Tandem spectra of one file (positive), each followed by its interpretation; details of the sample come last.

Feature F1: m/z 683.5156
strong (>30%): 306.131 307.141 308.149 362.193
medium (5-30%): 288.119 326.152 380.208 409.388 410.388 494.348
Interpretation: Tentative composition C38H71N2O8+. This ion alone may not settle the call. Observed at 14.7 min.
Peak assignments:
m/z 494.348 C28H48NO6+
m/z 308.149 C16H22NO5+

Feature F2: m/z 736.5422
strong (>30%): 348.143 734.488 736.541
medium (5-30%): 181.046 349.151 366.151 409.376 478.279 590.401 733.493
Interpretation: Tentative composition C40H75NNaO9+. This ion alone may not settle the call. Observed at 14.9 min.

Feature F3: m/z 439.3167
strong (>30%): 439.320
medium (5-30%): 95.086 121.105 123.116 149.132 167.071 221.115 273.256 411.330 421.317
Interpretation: The ion is C29H43O3+. This scan alone may not settle the call. Observed at 14.8 min.

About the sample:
Organism: Euphorbia fiherenensis
Mass spectrometer: Maxis II q-TOF
Preparation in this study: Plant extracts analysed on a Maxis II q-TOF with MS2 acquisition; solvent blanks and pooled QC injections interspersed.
Material: trunk
Data set: Various plant parts
Tags: Euphorbia, LC-MS
Accession: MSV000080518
